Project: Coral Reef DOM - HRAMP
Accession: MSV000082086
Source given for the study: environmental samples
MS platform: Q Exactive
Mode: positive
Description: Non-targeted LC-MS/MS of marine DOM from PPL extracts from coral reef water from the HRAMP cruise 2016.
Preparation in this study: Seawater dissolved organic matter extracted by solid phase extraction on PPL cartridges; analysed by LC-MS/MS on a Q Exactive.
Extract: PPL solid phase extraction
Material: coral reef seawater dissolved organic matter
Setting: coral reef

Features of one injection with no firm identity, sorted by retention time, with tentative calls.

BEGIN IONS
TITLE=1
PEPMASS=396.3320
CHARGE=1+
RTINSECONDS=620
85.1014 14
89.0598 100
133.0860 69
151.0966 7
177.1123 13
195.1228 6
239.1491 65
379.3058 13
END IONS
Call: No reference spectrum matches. Formula: undetermined. By mass alone: 133.0860 C6H13O3+, 89.0598 C4H9O2+, 85.1014 C6H13+. Often a marker: 133.0860 (polyethylene glycol unit), 89.0598 (polyethylene glycol unit); isomers are possible.

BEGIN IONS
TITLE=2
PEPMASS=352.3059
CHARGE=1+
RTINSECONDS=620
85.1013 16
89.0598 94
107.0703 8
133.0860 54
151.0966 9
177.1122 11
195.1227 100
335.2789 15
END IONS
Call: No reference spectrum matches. Formula: undetermined. By mass alone: 133.0860 C6H13O3+, 107.0703 C4H11O3+, 89.0598 C4H9O2+, 85.1013 C6H13+. Often a marker: 133.0860 (polyethylene glycol unit), 89.0598 (polyethylene glycol unit); isomers are possible.

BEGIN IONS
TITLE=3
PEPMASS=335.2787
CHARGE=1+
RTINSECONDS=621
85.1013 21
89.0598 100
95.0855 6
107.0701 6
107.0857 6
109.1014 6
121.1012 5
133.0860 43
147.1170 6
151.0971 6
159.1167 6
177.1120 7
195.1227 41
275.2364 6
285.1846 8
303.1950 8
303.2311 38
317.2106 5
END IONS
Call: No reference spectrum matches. Formula: undetermined. By mass alone: 147.1170 C11H15+, 133.0860 C6H13O3+, 121.1012 C9H13+, 109.1014 C8H13+, 107.0857 C8H11+, 107.0701 C4H11O3+, 95.0855 C7H11+, 89.0598 C4H9O2+, 85.1013 C6H13+. Often a marker: 133.0860 (polyethylene glycol unit), 89.0598 (polyethylene glycol unit); isomers are possible.

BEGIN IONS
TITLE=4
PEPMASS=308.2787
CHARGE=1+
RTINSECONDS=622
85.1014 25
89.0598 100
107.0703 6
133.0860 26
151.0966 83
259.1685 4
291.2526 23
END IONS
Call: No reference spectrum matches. Formula: undetermined. By mass alone: 107.0703 C4H11O3+, 89.0598 C4H9O2+, 85.1014 C6H13+. Often a marker: 89.0598 (polyethylene glycol unit); isomers are possible.

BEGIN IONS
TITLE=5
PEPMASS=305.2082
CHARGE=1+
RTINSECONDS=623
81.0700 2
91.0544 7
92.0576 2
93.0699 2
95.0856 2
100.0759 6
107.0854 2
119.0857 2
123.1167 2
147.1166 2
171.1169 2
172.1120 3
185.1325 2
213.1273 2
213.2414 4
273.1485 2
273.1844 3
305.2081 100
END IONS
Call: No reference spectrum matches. Formula: undetermined. By mass alone: 123.1167 C9H15+, 107.0854 C8H11+, 100.0759 C5H10NO+, 95.0856 C7H11+, 93.0699 C7H9+, 91.0544 C7H7+, 81.0700 C6H9+. Often a marker: 91.0544 (benzyl or tropylium); isomers are possible.

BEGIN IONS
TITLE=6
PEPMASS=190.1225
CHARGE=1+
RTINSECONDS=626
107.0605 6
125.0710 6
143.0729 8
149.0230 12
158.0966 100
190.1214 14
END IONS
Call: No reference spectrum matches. Formula: undetermined. By mass alone: 158.0966 C11H12N+.

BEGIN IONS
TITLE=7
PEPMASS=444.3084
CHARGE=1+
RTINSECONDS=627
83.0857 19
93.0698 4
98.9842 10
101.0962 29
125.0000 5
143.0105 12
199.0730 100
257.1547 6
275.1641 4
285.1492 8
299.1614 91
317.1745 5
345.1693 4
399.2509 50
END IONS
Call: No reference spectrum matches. Formula: undetermined. By mass alone: 101.0962 C6H13O+, 83.0857 C6H11+.

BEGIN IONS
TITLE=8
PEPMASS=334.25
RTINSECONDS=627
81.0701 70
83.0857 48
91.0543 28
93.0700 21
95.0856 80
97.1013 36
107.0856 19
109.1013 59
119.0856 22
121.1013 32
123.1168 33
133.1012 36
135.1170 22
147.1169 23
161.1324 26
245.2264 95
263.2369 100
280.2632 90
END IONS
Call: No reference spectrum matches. Formula: undetermined. By mass alone: 161.1324 C12H17+, 147.1169 C11H15+, 135.1170 C10H15+, 133.1012 C10H13+, 123.1168 C9H15+, 121.1013 C9H13+, 119.0856 C9H11+, 109.1013 C8H13+, 107.0856 C8H11+, 97.1013 C7H13+, 95.0856 C7H11+, 93.0700 C7H9+, 91.0543 C7H7+, 83.0857 C6H11+, 81.0701 C6H9+. Often a marker: 91.0543 (benzyl or tropylium); isomers are possible.

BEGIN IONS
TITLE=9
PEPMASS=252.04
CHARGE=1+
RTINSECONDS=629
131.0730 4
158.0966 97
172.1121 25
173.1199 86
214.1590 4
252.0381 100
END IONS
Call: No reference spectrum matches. Formula: undetermined.

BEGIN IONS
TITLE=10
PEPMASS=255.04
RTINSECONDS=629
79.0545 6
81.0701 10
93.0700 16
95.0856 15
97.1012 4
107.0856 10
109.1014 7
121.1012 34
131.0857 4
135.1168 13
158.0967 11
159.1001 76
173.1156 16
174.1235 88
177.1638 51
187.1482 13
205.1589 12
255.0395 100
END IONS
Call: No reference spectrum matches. Formula: undetermined. By mass alone: 107.0856 C8H11+, 95.0856 C7H11+, 93.0700 C7H9+, 81.0701 C6H9+, 79.0545 C6H7+.

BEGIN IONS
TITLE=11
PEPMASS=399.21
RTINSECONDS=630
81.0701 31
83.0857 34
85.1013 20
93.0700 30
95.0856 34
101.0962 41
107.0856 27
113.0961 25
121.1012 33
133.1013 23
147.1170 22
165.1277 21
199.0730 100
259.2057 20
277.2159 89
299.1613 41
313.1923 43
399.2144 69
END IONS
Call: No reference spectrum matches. Formula: undetermined. By mass alone: 165.1277 C11H17O+, 147.1170 C11H15+, 133.1013 C10H13+, 121.1012 C9H13+, 113.0961 C7H13O+, 107.0856 C8H11+, 101.0962 C6H13O+, 95.0856 C7H11+, 93.0700 C7H9+, 85.1013 C6H13+, 83.0857 C6H11+, 81.0701 C6H9+.

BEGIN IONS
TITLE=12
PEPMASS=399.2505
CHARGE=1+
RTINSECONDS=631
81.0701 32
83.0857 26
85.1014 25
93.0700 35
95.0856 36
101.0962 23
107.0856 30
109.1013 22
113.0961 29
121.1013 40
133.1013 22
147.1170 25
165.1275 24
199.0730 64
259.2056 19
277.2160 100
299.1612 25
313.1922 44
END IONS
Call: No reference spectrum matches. Formula: undetermined. By mass alone: 165.1275 C11H17O+, 147.1170 C11H15+, 133.1013 C10H13+, 121.1013 C9H13+, 113.0961 C7H13O+, 109.1013 C8H13+, 107.0856 C8H11+, 101.0962 C6H13O+, 95.0856 C7H11+, 93.0700 C7H9+, 85.1014 C6H13+, 83.0857 C6H11+, 81.0701 C6H9+.

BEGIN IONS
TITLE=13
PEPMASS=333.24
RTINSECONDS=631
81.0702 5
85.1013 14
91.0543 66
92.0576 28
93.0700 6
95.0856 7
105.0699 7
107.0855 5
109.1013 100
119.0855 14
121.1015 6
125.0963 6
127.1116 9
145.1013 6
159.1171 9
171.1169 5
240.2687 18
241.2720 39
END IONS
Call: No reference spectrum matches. Formula: undetermined. By mass alone: 125.0963 C8H13O+, 121.1015 C9H13+, 119.0855 C9H11+, 109.1013 C8H13+, 107.0855 C8H11+, 105.0699 C8H9+, 95.0856 C7H11+, 93.0700 C7H9+, 91.0543 C7H7+, 85.1013 C6H13+, 81.0702 C6H9+. Often a marker: 91.0543 (benzyl or tropylium); isomers are possible.

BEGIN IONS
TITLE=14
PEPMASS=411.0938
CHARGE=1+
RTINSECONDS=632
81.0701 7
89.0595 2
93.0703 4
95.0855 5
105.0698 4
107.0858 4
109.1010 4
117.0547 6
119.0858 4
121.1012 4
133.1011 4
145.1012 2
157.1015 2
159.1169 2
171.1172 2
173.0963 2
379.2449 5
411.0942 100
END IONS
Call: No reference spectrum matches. Formula: undetermined. By mass alone: 171.1172 C13H15+, 159.1169 C12H15+, 157.1015 C12H13+, 145.1012 C11H13+, 133.1011 C10H13+, 121.1012 C9H13+, 119.0858 C9H11+, 117.0547 C5H9O3+, 109.1010 C8H13+, 107.0858 C8H11+, 105.0698 C8H9+, 95.0855 C7H11+, 93.0703 C7H9+, 89.0595 C4H9O2+, 81.0701 C6H9+. Often a marker: 89.0595 (polyethylene glycol unit); isomers are possible.

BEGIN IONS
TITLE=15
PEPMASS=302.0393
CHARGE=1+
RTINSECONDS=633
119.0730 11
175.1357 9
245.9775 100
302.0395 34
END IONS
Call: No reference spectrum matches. Formula: undetermined.

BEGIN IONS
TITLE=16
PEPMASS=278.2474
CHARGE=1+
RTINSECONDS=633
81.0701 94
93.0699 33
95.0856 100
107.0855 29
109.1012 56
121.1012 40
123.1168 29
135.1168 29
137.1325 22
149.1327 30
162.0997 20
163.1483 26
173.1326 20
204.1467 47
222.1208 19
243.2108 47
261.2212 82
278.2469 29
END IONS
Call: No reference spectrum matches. Formula: undetermined. By mass alone: 163.1483 C12H19+, 149.1327 C11H17+, 137.1325 C10H17+, 135.1168 C10H15+, 123.1168 C9H15+, 121.1012 C9H13+, 109.1012 C8H13+, 107.0855 C8H11+, 95.0856 C7H11+, 93.0699 C7H9+, 81.0701 C6H9+.

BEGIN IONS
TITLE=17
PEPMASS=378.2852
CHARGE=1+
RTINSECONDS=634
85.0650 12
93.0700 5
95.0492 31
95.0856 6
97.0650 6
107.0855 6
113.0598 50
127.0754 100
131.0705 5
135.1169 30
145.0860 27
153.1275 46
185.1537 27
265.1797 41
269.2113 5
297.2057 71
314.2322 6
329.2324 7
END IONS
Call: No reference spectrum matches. Formula: undetermined. By mass alone: 153.1275 C10H17O+, 145.0860 C7H13O3+, 135.1169 C10H15+, 131.0705 C6H11O3+, 127.0754 C7H11O2+, 113.0598 C6H9O2+, 107.0855 C8H11+, 97.0650 C6H9O+, 95.0856 C7H11+, 95.0492 C6H7O+, 85.0650 C5H9O+.

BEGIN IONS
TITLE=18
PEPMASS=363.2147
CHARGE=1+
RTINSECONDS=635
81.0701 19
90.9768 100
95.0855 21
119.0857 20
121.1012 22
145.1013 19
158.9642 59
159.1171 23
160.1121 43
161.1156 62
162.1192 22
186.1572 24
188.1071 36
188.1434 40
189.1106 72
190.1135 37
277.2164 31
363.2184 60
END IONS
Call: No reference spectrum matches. Formula: undetermined. By mass alone: 160.1121 C11H14N+, 159.1171 C12H15+, 145.1013 C11H13+, 121.1012 C9H13+, 119.0857 C9H11+, 95.0855 C7H11+, 81.0701 C6H9+.

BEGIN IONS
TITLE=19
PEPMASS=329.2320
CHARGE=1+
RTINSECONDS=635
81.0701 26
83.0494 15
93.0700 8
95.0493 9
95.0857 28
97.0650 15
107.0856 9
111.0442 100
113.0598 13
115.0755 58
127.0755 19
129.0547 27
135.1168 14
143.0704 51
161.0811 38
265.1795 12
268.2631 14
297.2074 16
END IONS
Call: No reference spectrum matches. Formula: undetermined. By mass alone: 161.0811 C7H13O4+, 143.0704 C7H11O3+, 135.1168 C10H15+, 129.0547 C6H9O3+, 127.0755 C7H11O2+, 115.0755 C6H11O2+, 113.0598 C6H9O2+, 111.0442 C6H7O2+, 107.0856 C8H11+, 97.0650 C6H9O+, 95.0857 C7H11+, 95.0493 C6H7O+, 93.0700 C7H9+, 83.0494 C5H7O+, 81.0701 C6H9+.

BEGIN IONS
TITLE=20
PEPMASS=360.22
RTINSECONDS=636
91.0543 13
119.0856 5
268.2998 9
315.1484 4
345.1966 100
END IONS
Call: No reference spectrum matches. Formula: undetermined. By mass alone: 91.0543 C7H7+.

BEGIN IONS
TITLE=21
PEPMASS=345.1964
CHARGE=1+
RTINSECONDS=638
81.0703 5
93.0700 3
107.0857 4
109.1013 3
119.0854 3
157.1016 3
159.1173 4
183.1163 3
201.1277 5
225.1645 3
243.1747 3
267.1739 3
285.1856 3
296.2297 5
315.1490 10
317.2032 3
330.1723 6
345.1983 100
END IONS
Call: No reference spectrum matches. Formula: undetermined. By mass alone: 159.1173 C12H15+, 157.1016 C12H13+, 119.0854 C9H11+, 109.1013 C8H13+, 107.0857 C8H11+, 93.0700 C7H9+, 81.0703 C6H9+.

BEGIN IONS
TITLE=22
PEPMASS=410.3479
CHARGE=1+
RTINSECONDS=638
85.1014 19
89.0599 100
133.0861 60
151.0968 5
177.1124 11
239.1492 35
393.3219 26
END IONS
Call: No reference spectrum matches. Formula: undetermined. By mass alone: 133.0861 C6H13O3+, 89.0599 C4H9O2+, 85.1014 C6H13+. Often a marker: 133.0861 (polyethylene glycol unit), 89.0599 (polyethylene glycol unit); isomers are possible.

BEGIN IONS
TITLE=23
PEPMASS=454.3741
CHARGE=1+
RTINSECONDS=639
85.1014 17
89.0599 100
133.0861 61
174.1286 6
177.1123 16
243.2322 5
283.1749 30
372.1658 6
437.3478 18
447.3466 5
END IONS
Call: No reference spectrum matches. Formula: undetermined. By mass alone: 174.1286 C12H16N+, 133.0861 C6H13O3+, 89.0599 C4H9O2+, 85.1014 C6H13+. Often a marker: 133.0861 (polyethylene glycol unit), 89.0599 (polyethylene glycol unit); isomers are possible.

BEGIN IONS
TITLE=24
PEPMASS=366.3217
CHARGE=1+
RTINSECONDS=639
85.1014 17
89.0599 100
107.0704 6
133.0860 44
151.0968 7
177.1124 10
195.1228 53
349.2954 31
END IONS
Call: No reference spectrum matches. Formula: undetermined. By mass alone: 133.0860 C6H13O3+, 107.0704 C4H11O3+, 89.0599 C4H9O2+, 85.1014 C6H13+. Often a marker: 133.0860 (polyethylene glycol unit), 89.0599 (polyethylene glycol unit); isomers are possible.

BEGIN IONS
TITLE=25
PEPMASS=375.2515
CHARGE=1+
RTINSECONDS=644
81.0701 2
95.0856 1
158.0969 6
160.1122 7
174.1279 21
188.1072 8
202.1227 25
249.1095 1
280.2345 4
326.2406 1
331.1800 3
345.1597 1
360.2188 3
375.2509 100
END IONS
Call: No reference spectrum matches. Formula: undetermined. By mass alone: 174.1279 C12H16N+, 160.1122 C11H14N+, 158.0969 C11H12N+, 95.0856 C7H11+, 81.0701 C6H9+.
